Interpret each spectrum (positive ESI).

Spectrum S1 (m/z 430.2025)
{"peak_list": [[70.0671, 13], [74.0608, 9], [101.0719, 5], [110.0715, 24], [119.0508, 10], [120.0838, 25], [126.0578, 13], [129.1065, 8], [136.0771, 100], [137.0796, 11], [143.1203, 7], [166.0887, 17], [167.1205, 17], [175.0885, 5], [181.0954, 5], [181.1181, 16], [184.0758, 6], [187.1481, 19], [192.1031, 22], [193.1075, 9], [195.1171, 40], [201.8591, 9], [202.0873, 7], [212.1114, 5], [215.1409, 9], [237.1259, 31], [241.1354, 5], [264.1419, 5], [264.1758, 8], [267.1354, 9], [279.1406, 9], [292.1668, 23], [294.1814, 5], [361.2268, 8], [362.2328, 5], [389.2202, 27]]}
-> [M+H]+ of C22H27N3O6; a weak lead is Tyr-Thr-Phe, CC(O)C(NC(=O)C(N)Cc1ccc(O)cc1)C(=O)NC(Cc1ccccc1)C(=O)O or something close to it. Confidence 0.70. RT 193 s.
Peaks:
- 294.1814 C15H24N3O3+
- 292.1668 C15H22N3O3+
- 279.1406 C19H19O2+
- 267.1354 C13H19N2O4+
- 264.1758 C19H22N+
- 241.1354 C15H17N2O+
- 237.1259 C15H15N3+•
- 215.1409 C10H19N2O3+
- 202.0873 C12H12NO2+
- 192.1031 C11H14NO2+
- 187.1481 C14H19+
- 184.0758 C12H10NO+
- 181.1181 C6H17N2O4+
- 136.0771 C8H10NO+
- 110.0715 C5H8N3+
- 101.0719 C4H9N2O+
- 74.0608 C3H8NO+
Possible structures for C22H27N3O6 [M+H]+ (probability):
- Tyr-Thr-Phe, CC(O)C(NC(=O)C(N)Cc1ccc(O)cc1)C(=O)NC(Cc1ccccc1)C(=O)O: 0.70
- none of these: 0.30

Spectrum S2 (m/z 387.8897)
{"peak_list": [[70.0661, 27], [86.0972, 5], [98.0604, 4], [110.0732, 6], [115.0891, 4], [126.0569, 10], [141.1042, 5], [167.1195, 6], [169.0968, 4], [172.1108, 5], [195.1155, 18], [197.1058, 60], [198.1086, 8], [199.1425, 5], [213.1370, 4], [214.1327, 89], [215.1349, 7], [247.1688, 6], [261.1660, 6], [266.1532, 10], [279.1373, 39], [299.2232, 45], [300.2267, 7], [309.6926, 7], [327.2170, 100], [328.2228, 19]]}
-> Small ions: 167.1195 C9H15N2O+, 86.0972 C5H12N+, 70.0661 C4H8N+. RT 195 s.

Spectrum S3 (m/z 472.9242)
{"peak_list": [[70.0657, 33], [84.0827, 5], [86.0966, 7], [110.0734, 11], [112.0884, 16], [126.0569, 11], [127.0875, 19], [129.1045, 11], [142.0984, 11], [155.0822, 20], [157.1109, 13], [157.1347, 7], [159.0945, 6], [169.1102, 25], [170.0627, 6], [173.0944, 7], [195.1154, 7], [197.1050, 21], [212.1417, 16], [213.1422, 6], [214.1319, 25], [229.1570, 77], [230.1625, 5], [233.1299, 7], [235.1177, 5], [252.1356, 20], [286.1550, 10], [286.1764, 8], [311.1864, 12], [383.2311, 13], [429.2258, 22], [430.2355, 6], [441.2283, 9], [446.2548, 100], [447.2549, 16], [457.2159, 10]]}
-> Small ions: 157.1347 C8H17N2O+, 127.0875 C6H11N2O+, 86.0966 C5H12N+, 70.0657 C4H8N+. RT 198 s.

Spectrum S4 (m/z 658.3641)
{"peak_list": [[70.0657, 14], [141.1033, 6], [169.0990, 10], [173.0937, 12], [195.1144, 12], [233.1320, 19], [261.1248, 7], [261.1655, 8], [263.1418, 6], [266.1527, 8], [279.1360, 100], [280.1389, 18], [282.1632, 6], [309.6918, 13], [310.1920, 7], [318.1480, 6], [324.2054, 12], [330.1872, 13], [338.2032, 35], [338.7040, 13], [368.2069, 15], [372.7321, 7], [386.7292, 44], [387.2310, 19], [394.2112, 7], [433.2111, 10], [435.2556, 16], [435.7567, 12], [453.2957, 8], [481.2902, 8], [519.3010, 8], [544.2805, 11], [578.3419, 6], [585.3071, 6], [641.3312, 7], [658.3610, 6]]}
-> Small ions: 141.1033 C7H13N2O+, 70.0657 C4H8N+. RT 199 s.

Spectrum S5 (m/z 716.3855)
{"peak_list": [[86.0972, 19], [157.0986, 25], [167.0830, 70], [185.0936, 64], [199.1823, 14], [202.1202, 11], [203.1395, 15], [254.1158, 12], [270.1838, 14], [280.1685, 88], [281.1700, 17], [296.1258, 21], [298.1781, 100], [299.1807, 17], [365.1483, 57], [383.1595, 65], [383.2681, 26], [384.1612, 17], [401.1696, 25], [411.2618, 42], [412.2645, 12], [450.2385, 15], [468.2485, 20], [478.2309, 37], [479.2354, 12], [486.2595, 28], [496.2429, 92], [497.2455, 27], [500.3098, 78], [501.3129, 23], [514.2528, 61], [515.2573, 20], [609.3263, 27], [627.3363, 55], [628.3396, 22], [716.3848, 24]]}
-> Ion C31H54N7O12+, likely [M+H]+ of C31H53N7O12; structure open. Confidence 0.82. RT 199 s.
Peaks:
- 716.3848 C31H54N7O12+ (precursor)
- 627.3363 C28H47N6O10+ loss of C3H7NO2
- 609.3263 C28H45N6O9+
- 514.2528 C22H36N5O9+
- 450.2385 C21H32N5O6+
- 401.1696 C16H25N4O8+
- 203.1395 C9H19N2O3+
- 202.1202 C8H16N3O3+
- 199.1823 C11H23N2O+
- 185.0936 C8H13N2O3+
- 167.0830 C8H11N2O2+
- 157.0986 C7H13N2O2+
- 86.0972 C5H12N+

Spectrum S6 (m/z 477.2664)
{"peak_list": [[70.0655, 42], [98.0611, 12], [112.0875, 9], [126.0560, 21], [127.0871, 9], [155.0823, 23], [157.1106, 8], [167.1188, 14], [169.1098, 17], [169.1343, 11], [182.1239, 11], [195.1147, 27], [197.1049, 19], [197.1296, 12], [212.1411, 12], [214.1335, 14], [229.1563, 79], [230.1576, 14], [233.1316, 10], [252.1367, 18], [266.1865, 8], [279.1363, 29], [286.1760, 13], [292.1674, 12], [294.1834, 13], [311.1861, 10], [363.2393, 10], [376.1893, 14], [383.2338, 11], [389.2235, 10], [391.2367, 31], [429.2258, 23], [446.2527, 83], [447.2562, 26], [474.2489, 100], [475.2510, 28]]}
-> Small ions: 126.0560 C6H8NO2+, 98.0611 C5H8NO+, 70.0655 C4H8N+. RT 199 s.

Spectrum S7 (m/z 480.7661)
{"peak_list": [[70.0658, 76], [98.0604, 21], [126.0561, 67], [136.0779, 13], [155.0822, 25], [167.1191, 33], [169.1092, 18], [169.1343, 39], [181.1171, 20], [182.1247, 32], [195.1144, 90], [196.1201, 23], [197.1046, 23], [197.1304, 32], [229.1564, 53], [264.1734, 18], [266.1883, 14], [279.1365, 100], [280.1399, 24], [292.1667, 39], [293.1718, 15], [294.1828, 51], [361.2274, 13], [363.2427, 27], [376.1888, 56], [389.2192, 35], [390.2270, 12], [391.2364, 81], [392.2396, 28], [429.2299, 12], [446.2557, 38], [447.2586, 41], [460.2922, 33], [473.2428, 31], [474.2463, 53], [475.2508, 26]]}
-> Small ions: 167.1191 C9H15N2O+, 126.0561 C6H8NO2+, 70.0658 C4H8N+. RT 200 s.

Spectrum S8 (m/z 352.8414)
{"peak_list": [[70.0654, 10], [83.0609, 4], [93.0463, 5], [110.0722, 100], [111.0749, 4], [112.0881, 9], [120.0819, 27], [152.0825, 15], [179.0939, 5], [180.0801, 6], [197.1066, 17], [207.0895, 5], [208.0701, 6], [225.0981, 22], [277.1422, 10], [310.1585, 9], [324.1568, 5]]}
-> Small ions: 120.0819 C8H10N+, 70.0654 C4H8N+. RT 201 s.

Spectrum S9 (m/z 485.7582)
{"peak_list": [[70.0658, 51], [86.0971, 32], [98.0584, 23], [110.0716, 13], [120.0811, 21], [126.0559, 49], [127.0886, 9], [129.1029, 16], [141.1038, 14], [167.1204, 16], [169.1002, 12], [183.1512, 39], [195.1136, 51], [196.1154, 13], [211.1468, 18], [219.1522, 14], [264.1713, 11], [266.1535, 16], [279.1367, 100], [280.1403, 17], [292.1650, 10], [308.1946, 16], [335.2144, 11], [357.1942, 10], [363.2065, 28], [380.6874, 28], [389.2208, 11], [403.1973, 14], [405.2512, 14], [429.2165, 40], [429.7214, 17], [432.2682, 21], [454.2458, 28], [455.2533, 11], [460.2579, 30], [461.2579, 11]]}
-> Small ions: 126.0559 C6H8NO2+, 120.0811 C8H10N+, 86.0971 C5H12N+, 70.0658 C4H8N+. RT 203 s.

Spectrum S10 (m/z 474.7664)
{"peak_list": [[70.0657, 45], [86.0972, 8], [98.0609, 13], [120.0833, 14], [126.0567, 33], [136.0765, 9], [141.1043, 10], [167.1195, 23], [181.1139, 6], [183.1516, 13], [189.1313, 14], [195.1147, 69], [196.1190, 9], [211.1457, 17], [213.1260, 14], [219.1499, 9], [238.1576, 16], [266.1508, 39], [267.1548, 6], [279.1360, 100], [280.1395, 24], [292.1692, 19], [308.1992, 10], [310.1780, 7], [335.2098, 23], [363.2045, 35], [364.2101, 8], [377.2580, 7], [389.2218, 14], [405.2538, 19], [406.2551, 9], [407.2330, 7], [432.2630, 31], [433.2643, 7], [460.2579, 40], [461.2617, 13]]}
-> Small ions: 167.1195 C9H15N2O+, 136.0765 C8H10NO+, 98.0609 C5H8NO+, 86.0972 C5H12N+, 70.0657 C4H8N+. RT 204 s.

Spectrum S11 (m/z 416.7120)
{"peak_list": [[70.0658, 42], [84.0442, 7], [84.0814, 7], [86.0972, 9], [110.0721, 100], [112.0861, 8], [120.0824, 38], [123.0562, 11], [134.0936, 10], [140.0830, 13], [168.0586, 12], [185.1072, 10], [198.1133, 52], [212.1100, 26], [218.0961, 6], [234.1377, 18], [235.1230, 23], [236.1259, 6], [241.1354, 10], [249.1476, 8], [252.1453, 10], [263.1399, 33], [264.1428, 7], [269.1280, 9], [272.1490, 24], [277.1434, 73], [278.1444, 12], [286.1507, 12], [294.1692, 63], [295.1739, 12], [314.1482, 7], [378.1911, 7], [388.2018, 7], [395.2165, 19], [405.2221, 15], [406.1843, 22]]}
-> Small ions: 86.0972 C5H12N+, 84.0814 C5H10N+, 84.0442 C4H6NO+, 70.0658 C4H8N+. RT 204 s.

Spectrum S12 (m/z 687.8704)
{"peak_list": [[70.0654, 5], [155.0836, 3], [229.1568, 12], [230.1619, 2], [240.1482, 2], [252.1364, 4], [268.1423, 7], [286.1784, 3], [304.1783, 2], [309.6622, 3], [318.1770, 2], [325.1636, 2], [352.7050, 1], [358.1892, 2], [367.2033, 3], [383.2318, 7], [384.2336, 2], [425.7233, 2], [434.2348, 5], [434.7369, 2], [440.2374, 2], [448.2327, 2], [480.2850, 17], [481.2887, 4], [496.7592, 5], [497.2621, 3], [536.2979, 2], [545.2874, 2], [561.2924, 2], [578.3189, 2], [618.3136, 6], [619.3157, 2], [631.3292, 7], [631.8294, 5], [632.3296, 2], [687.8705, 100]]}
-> Small ions: 70.0654 C4H8N+. RT 205 s.

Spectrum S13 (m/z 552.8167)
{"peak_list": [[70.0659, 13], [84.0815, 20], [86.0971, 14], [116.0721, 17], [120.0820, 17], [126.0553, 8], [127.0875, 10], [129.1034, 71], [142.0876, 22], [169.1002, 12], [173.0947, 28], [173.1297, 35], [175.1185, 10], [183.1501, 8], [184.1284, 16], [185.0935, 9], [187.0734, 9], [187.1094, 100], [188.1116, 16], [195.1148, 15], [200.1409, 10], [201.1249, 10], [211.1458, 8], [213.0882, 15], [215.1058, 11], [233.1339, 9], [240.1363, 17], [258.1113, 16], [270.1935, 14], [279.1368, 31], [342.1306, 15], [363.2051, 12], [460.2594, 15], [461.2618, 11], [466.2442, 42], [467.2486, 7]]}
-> Small ions: 142.0876 C7H12NO2+, 129.1034 C6H13N2O+, 127.0875 C6H11N2O+, 120.0820 C8H10N+, 116.0721 C5H10NO2+, 86.0971 C5H12N+, 84.0815 C5H10N+, 70.0659 C4H8N+. RT 206 s.

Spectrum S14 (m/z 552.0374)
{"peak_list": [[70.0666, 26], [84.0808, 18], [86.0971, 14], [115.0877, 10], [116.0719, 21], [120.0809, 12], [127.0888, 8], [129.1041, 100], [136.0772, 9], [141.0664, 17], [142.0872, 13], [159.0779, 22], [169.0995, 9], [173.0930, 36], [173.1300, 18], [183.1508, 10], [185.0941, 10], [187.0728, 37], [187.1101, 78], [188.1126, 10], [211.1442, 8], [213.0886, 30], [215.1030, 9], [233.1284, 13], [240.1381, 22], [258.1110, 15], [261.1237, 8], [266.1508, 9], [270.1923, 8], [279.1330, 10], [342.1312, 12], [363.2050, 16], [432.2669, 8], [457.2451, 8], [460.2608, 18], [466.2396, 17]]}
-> Small ions: 142.0872 C7H12NO2+, 136.0772 C8H10NO+, 120.0809 C8H10N+, 116.0719 C5H10NO2+, 115.0877 C5H11N2O+, 86.0971 C5H12N+, 84.0808 C5H10N+. RT 208 s.

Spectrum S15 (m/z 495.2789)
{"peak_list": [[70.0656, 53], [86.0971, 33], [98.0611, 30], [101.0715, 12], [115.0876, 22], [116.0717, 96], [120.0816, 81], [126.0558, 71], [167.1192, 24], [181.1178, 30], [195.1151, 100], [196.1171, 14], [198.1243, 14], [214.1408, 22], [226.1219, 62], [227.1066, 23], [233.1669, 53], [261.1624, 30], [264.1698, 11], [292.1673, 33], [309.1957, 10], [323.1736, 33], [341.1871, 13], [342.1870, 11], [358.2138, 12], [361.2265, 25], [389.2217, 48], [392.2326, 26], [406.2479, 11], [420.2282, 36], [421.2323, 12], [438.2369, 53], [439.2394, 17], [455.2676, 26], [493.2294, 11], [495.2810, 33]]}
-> Small ions: 167.1192 C9H15N2O+, 126.0558 C6H8NO2+, 120.0816 C8H10N+, 116.0717 C5H10NO2+, 115.0876 C5H11N2O+, 101.0715 C4H9N2O+, 98.0611 C5H8NO+, 86.0971 C5H12N+, 70.0656 C4H8N+. RT 209 s.

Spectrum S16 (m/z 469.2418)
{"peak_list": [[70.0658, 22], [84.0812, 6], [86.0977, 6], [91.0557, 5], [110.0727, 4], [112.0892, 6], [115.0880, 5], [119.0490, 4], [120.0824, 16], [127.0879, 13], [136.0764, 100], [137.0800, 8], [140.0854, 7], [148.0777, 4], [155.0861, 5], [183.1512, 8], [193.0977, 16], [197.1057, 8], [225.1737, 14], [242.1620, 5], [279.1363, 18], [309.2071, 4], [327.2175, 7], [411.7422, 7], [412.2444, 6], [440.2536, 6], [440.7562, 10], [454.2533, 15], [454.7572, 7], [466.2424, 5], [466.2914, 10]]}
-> Tentative composition C20H33N6O7+. The call may need more than this one scan. Confidence 0.66. RT 209 s.
Peaks:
- 279.1363 C14H19N2O4+
- 242.1620 C10H20N5O2+
- 193.0977 C10H13N2O2+
- 136.0764 C8H10NO+
- 127.0879 C6H11N2O+
- 119.0490 C8H7O+
- 115.0880 C5H11N2O+
- 86.0977 C5H12N+
- 84.0812 C5H10N+
- 70.0658 C4H8N+

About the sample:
Organism or sample type: Homo sapiens
Instrument: maXis
Extract: methanol
Material: saliva
Time: time point 6
Method: Vials
Study: SEED - Saliva Metabolomics
